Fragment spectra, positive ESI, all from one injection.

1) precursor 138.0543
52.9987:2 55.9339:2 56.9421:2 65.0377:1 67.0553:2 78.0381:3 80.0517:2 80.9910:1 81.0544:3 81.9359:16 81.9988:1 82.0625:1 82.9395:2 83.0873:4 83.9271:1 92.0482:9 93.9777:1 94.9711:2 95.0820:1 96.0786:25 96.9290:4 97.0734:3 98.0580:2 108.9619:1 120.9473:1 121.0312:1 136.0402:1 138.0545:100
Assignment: Ion formula probably C7H8NO2+. tR 0.2 min.

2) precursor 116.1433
58.0652:4[C3H8N+ (C4H10 lost)] 59.0741:5 59.9272:2 64.8821:4 67.0295:1 68.0238:2 70.0639:3 74.0600:4 74.0954:24[C4H12N+ (C3H6 lost)] 90.9037:2 91.0150:3 92.0250:6 116.1424:100[precursor]
Assignment: Ion formula probably C7H18N+. (p = 0.78). tR 0.4 min.

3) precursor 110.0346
53.0017:3 53.0115:3 54.0319:5 55.0295:100[C2H3N2+ (C2HNO lost)] 55.9353:4 56.0128:4 56.0324:3 65.0382:5 67.0159:3 67.0397:8 68.0112:3 68.0501:9 69.0321:4 70.0296:5[C3H4NO+ (CN2 lost)] 70.0645:4 80.0491:2 81.0576:2 81.9362:3 82.0391:14[C3H4N3+ (CO lost)] 82.0649:7 83.0284:4 83.0434:2 93.0053:3 93.0545:4 94.0301:3 95.0626:2 110.0333:9[precursor]
Assignment: C4H4N3O+; most likely C4H3N3O as [M+H]+. No structure assigned. (p = 0.88). tR 0.5 min.

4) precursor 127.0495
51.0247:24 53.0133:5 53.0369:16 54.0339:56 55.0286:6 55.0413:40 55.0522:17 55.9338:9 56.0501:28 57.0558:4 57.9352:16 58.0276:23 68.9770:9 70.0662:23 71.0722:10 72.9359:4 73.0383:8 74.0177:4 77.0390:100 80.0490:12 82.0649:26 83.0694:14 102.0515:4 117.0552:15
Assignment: C5H7N2O2+; most likely C5H6N2O2 as [M+H]+. No structure assigned. Some main peaks are unassigned, so the spectrum may be mixed. tR 0.5 min.

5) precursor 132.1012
50.0786:4 54.0351:7[C3H4N+ (C3H10O2 lost)] 58.0651:100[C3H8N+ (C3H6O2 lost)] 59.0728:55 60.0811:22[C3H10N+ (C3H4O2 lost)] 66.0198:2 68.0109:10 68.0241:3 73.0277:29[C3H5O2+ (C3H9N lost)] 77.0375:18 79.0415:10 80.0580:6 81.0043:2 88.0182:2 91.0556:9 92.0237:4 92.9015:6 103.0514:4 104.0493:9 105.0705:3 106.0704:7 107.0440:10 108.0152:10 109.0524:3 117.0566:17 118.0599:7 119.0297:13 119.0483:10 132.1029:100[precursor]
Assignment: Composition C6H14NO2+; not identified further. This scan alone may not settle the call. (p = 0.98). tR 0.5 min.
Ranked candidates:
(2-hydroxy-3-oxopropyl)-trimethylazanium, C[N+](C)(C)CC(O)C=O as [M]+ (17%)
Beta-alanine betaine, C[N+](C)(C)CCC(=O)[O-] as [M+H]+ (13%)
none of these (70%)

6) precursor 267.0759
58.0658:26[C3H8N+] 86.0636:39 98.0959:44[C6H12N+ (C4H4NNaO3S lost)] 101.0814:17 114.0926:14[C6H12NO+ (C4H4NNaO2S lost)] 138.1323:17 142.9656:36 155.1411:4 165.9584:20 174.0898:2 176.0523:35[C10H10NS+ (H6NNaO3 lost)] 177.0542:24 180.0162:15 181.9834:3 182.9265:9 183.0207:33 183.1516:14 189.0670:18 203.0791:100[C9H12N2NaO2+ (CH4OS lost)] 204.0748:23 205.0771:26[C9H14N2NaS+ (CH2O3 lost)] 206.0094:21 209.1221:9 211.1420:16 223.0118:37[C7H8N2NaO3S+ (C3H8 lost)] 223.0627:9 225.0247:35 225.0917:7 252.0526:16 253.0471:16
Assignment: Ion formula probably C10H16N2NaO3S+. This scan alone may not settle the call. (p = 0.69). tR 0.5 min.
Ranked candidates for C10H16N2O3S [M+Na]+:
Cyclo(L-Pro-OMet), C[S+]([O-])CCC1NC(=O)C2CCCN2C1=O (26%)
none of these (74%)

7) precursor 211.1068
57.0720:6 58.0661:14[C3H8N+ (C7H7NO3 lost)] 68.0493:22[C4H6N+ (C6H9NO3 lost)] 70.0646:87[C4H8N+ (C6H7NO3 lost)] 72.0793:31[C4H10N+ (C6H5NO3 lost)] 83.0669:12 86.0600:100[C4H8NO+ (C6H7NO2 lost)] 86.0956:13[C5H12N+ (C5H3NO3 lost)] 87.0633:7 97.0392:17[C4H5N2O+ (C6H10O2 lost)] 98.0610:11[C5H8NO+ (C5H7NO2 lost)] 98.9634:8 100.0738:17[C5H10NO+ (C5H5NO2 lost)] 101.0779:12 112.8951:8 113.0326:19[C4H5N2O2+ (C6H10O lost)] 114.0523:58 114.9079:12 115.0611:22 118.0672:10 122.0939:28 137.0383:7 139.9262:10 141.0983:14 143.0563:7 157.1325:8 167.1156:9 177.1007:10 184.0739:9 185.0671:8 185.1254:18 193.1351:10 195.1099:7 196.1047:6 209.0029:18 211.1080:73[precursor]
Assignment: Ion formula probably C10H15N2O3+. Likely class: Carboxylic acids and derivatives. (p = 0.69). tR 0.5 min.
Ranked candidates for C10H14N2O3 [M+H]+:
Cyclic-Pro-hyp, O=C1C2CC(O)CN2C(=O)C2CCCN12 (43%)
none of these (57%)

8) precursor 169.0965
69.0578:1 70.0639:47[C4H8N+ (C4H5NO2 lost)] 71.0601:1 72.0435:10[C3H6NO+ (C5H7NO lost)] 100.0762:2 100.9151:1 112.0563:2 113.0293:1 125.0668:5 129.8509:2 135.1118:2 140.1315:2 140.9145:3 141.1041:5 142.0727:4 144.0658:1 152.0550:2 153.0632:2 167.0752:1 169.0964:100[precursor]
Assignment: C8H13N2O2+; most likely C8H12N2O2 as [M+H]+. No structure assigned. This scan alone may not settle the call. (p = 0.84). tR 0.5 min.

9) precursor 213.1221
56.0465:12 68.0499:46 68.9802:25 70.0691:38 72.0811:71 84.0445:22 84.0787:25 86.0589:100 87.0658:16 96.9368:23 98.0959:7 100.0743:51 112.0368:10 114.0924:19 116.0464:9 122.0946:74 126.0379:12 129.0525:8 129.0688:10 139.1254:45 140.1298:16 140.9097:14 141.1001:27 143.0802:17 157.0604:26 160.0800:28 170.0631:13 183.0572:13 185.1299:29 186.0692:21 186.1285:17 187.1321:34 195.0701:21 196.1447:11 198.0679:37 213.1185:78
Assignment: Mass differences fit C4H8 to 157.0604, C5H7NO3 to 84.0787. Tentative formulas, best first: C10H17N2O3+, score 0.72. Top candidate: [M+H]+ of C10H16N2O3. If C10H17N2O3+: assigned ions: 157.0604 C6H9N2O3+, 143.0802 C6H11N2O2+, 141.1001 C7H13N2O+, 122.0946 C8H12N+, 114.0924 C6H12NO+, 100.0743 C5H10NO+, 98.0959 C6H12N+, 86.0589 C4H8NO+, 84.0445 C4H6NO+, 72.0811 C4H10N+, 68.0499 C4H6N+. tR 0.6 min.

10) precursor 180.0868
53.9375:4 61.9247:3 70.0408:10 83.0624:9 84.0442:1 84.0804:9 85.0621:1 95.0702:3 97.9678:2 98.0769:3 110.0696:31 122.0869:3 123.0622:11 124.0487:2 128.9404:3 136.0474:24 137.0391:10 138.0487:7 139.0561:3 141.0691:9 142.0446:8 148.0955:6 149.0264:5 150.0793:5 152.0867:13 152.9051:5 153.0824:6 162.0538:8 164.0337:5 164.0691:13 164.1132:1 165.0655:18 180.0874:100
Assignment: Small ions: 148.0955 C6H14NO3+. tR 0.7 min.

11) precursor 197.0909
54.0332:5[C3H4N+ (C6H9NO3 lost)] 55.0165:5[C3H3O+ (C6H10N2O2 lost)] 55.0546:4 55.9331:4 56.0146:10 56.0484:7[C3H6N+ (C6H7NO3 lost)] 57.0541:3 58.0653:48[C3H8N+ (C6H5NO3 lost)] 59.0675:3 68.0130:9[C3H2NO+ (C6H11NO2 lost)] 68.0488:100[C4H6N+ (C5H7NO3 lost)] 69.0550:5 70.0320:3 80.0486:10[C5H6N+ (C4H7NO3 lost)] 81.0669:5 84.0455:18[C4H6NO+ (C5H7NO2 lost)] 85.0500:4 85.0772:6[C4H9N2+ (C5H4O3 lost)] 86.0604:93[C4H8NO+ (C5H5NO2 lost)] 87.0610:17 92.0476:8[C6H6N+ (C3H7NO3 lost)] 96.0430:6[C5H6NO+ (C4H7NO2 lost)] 100.0632:3 114.0516:2 116.0320:2 119.0566:5 121.0770:2 141.0637:15 142.0692:3 171.0767:3
Assignment: C9H13N2O3+; most likely C9H12N2O3 as [M+H]+. No structure assigned. (p = 0.88). tR 0.8 min.
Ranked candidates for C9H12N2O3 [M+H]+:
C=CCN1C(=O)N2CCCC2(O)C1=O (4%)
C=CCN1C(=O)C2CC(O)CN2C1=O (in silico) (3%)
C=CC1NC(=O)C2CC(O)CN2C1=O (in silico) (3%)
O=C1C2CC(O)CN2C(=O)N1C1CC1 (in silico) (3%)
none of these (87%)

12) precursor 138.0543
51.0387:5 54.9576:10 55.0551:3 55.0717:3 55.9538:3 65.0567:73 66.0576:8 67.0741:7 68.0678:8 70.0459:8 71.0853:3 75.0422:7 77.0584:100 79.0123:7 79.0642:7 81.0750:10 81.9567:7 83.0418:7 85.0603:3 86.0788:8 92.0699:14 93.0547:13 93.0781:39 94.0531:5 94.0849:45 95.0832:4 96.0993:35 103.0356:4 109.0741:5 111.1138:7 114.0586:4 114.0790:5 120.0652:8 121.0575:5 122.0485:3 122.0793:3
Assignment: Ion formula probably C7H8NO2+. This scan alone may not settle the call. Some main peaks are unassigned, so the spectrum may be mixed. tR 0.8 min.

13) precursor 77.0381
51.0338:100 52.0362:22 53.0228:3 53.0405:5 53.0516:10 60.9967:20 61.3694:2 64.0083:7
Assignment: Ion formula probably C6H5+. This scan alone may not settle the call. Some main peaks are unassigned, so the spectrum may be mixed. tR 0.9 min.

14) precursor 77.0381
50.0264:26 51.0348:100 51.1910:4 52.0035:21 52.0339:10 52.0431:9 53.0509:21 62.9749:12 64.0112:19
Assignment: Composition C6H5+; not identified further. Another ion of the same compound would help confirm this. Some main peaks are unassigned, so the spectrum may be mixed. tR 0.9 min.

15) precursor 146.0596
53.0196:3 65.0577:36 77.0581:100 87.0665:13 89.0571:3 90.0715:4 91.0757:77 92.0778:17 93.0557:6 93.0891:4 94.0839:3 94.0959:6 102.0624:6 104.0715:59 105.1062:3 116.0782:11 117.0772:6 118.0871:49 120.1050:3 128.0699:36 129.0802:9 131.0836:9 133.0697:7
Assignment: Composition C9H8NO+; not identified further. This scan alone may not settle the call. tR 0.9 min.

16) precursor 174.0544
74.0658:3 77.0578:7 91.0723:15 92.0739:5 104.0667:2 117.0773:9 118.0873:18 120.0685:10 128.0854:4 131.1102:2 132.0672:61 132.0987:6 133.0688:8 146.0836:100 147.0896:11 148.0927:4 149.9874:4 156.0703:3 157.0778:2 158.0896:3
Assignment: Composition C10H8NO2+; not identified further. This scan alone may not settle the call. tR 0.9 min.

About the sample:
Sample origin: Antarctic bacteria
Mass spectrometer: Agilent QTOF
Preparation in this study: In situ ethyl acetate extraction of 7-day cultures at 15 °C, dried, resuspended in methanol; 1 µL on Zorbax C8 RRHD column, water/acetonitrile gradient, Agilent QTOF MS/MS at 20 eV.
Study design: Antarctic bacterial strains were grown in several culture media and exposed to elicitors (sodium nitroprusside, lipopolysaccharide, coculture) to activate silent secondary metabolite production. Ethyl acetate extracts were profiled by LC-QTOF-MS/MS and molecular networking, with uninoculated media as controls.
Treatment: untreated control
Medium: M1
Data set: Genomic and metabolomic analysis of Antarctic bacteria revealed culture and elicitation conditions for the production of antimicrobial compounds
